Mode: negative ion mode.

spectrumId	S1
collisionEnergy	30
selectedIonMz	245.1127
126.0220 | 999; 215.0662 | 839 <C8H11N2O5- (C2H6 lost)>; 102.0547 | 578; 128.0344 | 576 <C5H6NO3->; 171.0704 | 540; 41.9988 | 391 <CNO->;
226.9469 | 383; 171.0820 | 333; 71.0131 | 321 <C3H3O2->; 86.0231 | 265; 85.0397 | 235 <C3H5N2O->; 116.9488 | 206;
84.0464 | 175 <C4H6NO->; 153.0597 | 79; 127.0921 | 72
-> C10H17N2O5-; most likely C10H18N2O5 as [M-H]-. No structure assigned. This scan alone may not settle the call. Retention time: 6.7 min.
Possible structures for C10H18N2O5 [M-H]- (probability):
  0.08 2-[3-(ethylamino)propanoylamino]pentanedioic acid, CCNCCC(=O)NC(CCC(=O)O)C(=O)O
  0.03 Val-Glu, CC(C)C(N)C(=O)NC(CCC(=O)O)C(=O)O
  0.89 not listed

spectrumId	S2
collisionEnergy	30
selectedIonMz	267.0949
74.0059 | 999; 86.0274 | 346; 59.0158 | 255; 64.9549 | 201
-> Best ion formula, uncertain: C10H16N2NaO5-. Another ion of the same compound would help confirm this. Some main peaks are unassigned, so the spectrum may be mixed. The spectrum may be mixed. Retention time: 6.7 min.

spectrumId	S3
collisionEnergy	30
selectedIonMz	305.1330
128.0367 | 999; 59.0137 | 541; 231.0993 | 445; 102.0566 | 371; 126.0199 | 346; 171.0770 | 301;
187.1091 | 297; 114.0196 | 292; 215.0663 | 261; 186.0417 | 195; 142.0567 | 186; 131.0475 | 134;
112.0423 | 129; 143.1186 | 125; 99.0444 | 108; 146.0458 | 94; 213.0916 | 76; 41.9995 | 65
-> Low-mass fragments fit 171.0770 C7H11N2O3-, 102.0566 C4H8NO2-, 59.0137 C2H3O2-. Retention time: 6.7 min.

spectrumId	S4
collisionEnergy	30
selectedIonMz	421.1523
179.0446 | 999; 301.1146 | 786; 299.0855 | 572; 96.0087 | 239 <C4H2NO2->; 253.0911 | 222; 59.0156 | 161;
202.0620 | 99 <C10H8N3O2->; 197.0596 | 49 <C13H9O2->
-> Best ion formula, uncertain: C15H25N4O10-. Retention time: 6.7 min.

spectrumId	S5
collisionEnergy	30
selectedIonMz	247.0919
128.0351 | 999 <C5H6NO3->; 82.0301 | 267 <C4H4NO->; 100.9680 | 222; 74.0242 | 190 <C2H4NO2->
-> Best ion formula, uncertain: C9H15N2O6-. Retention time: 6.7 min.
Possible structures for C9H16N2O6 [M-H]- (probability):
  0.47 gamma-glutamylthreonine, CC(O)C(NC(=O)CCC(N)C(=O)O)C(=O)O
  0.53 not listed

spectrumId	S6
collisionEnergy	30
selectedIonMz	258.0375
78.9585 | 999 <O3P->; 171.0060 | 826 <C3H8O6P- (C3H5NO2 lost)>; 61.9905 | 259
-> Composition C6H13NO8P-; not identified further. Retention time: 6.7 min.

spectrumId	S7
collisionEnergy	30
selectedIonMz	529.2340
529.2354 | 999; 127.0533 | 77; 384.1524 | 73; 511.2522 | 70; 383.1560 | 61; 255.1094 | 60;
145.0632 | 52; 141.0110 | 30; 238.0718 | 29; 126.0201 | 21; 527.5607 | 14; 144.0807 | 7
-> Best ion formula, uncertain: C20H33N8O9-. This scan alone may not settle the call. Retention time: 6.7 min.

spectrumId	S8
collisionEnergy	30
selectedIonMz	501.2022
501.2052 | 999 <precursor>; 258.1199 | 149; 484.1808 | 138 <C18H26N7O9- (NH3 lost)>; 370.1351 | 89; 353.1114 | 76; 224.0656 | 55;
145.0606 | 54; 483.1953 | 51 <C18H27N8O8- (H2O lost)>; 355.1320 | 48 <C8H19N8O8->; 227.0787 | 39; 242.0750 | 33; 467.1537 | 31;
96.0104 | 26; 352.1135 | 26; 273.1155 | 25; 240.1077 | 22; 256.0934 | 22; 326.1519 | 19
-> [M-H]- of C18H30N8O9; a weak lead is NC(=O)CCC(NC(=O)C(CCC(N)=O)NC(=O)C(CC(N)=O)NC(=O)C(N)CC(N)=O)C(=O)O or something close to it. Retention time: 6.7 min.
Possible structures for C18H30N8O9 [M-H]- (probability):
  0.37 NC(=O)CCC(NC(=O)C(CCC(N)=O)NC(=O)C(CC(N)=O)NC(=O)C(N)CC(N)=O)C(=O)O
  0.63 not listed

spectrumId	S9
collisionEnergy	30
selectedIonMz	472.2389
428.2162 | 999 <C18H30N5O7- (C2H4O lost)>; 398.2035 | 408 <C17H28N5O6- (C3H6O2 lost)>; 410.1956 | 198 <C19H28N3O7- (CH6N2O lost)>; 242.1525 | 152; 299.1768 | 54 <C18H23N2O2->; 410.2129 | 38;
128.0360 | 36
-> Best ion formula, uncertain: C20H34N5O8-. Retention time: 6.8 min.

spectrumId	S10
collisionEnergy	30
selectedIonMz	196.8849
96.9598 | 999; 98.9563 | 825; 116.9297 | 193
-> Likely inorganic or metal-containing ion. The spectrum may be mixed. Retention time: 6.8 min.

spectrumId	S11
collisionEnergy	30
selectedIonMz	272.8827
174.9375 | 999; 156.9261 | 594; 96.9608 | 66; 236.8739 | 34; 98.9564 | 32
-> Likely inorganic or metal-containing ion. This scan alone may not settle the call. Retention time: 6.8 min.

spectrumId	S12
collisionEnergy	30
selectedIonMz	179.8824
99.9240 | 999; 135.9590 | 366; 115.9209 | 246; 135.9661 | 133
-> Likely inorganic or metal-containing ion. Retention time: 6.8 min.

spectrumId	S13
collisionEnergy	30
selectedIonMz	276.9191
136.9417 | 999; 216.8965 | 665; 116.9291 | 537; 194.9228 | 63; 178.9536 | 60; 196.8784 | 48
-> Likely inorganic or metal-containing ion. Retention time: 6.8 min.

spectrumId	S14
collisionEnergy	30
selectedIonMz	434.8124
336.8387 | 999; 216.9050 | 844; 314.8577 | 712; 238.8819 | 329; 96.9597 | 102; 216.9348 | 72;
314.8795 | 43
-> Likely inorganic or metal-containing ion. Retention time: 6.8 min.

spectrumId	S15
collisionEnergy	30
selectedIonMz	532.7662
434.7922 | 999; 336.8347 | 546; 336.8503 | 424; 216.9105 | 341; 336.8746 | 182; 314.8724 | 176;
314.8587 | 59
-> Likely inorganic or metal-containing ion. This scan alone may not settle the call. Retention time: 6.8 min.

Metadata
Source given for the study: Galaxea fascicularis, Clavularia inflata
Mass spectrometer: ABI Sciex 6600 TripleTOF
Study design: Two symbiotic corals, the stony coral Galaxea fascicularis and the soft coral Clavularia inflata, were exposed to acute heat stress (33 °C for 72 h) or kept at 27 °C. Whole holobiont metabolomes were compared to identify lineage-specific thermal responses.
Material: whole coral holobiont
Treatment: control (27 °C)
Time: 72 h
Method: HILIC, negative mode
Study: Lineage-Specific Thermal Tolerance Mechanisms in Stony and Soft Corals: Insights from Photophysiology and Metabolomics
